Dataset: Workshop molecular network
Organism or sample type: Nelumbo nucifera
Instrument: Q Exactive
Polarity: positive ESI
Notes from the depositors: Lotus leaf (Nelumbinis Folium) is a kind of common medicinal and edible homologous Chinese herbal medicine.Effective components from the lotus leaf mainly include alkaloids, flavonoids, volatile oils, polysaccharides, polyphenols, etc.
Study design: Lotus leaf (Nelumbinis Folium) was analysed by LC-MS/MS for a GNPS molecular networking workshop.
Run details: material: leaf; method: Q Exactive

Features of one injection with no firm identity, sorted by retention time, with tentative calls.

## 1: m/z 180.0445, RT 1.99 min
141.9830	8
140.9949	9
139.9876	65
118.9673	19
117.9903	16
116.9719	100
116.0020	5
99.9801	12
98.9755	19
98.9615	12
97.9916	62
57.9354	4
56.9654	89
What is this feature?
Likely inorganic or metal-containing ion.

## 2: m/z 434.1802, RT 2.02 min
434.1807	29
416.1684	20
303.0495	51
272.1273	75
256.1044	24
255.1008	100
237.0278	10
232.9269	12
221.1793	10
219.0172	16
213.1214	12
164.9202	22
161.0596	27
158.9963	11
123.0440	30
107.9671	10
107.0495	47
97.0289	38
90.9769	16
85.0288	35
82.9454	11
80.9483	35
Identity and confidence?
C22H28NO8+; most likely C22H27NO8 as [M+H]+. No structure assigned.

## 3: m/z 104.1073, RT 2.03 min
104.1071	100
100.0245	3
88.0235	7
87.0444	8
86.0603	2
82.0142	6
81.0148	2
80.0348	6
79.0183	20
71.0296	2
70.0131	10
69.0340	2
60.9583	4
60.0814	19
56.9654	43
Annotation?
Ion formula probably C5H14NO+.

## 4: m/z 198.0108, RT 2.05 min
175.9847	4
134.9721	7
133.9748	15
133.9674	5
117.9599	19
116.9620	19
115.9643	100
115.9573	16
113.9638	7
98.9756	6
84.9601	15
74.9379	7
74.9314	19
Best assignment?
Likely inorganic or metal-containing ion.

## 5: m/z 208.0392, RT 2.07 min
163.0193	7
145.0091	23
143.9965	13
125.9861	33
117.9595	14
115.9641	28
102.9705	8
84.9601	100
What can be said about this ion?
Probably not a sample metabolite as such: calcium adduct ion, CaC7H10N3O2+. A better scan would help confirm this.

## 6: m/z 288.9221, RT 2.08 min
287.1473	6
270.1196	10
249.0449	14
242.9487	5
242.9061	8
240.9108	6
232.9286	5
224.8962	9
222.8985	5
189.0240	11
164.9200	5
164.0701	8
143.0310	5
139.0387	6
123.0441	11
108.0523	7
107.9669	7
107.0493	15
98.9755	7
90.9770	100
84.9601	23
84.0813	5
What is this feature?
By mass alone: 84.0813 C5H10N+. No confident formula. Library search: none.

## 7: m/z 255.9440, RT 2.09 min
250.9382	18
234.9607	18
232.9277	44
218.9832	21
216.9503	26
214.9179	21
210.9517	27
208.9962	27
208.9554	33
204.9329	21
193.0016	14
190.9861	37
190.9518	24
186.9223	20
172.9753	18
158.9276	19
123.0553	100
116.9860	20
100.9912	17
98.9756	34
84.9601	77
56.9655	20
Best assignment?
Likely inorganic or metal-containing ion.

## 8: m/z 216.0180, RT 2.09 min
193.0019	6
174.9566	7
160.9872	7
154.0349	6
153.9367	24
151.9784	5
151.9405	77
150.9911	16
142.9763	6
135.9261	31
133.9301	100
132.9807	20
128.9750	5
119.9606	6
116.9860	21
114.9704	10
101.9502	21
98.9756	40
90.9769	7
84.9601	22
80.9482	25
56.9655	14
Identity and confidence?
Likely inorganic or metal-containing ion.
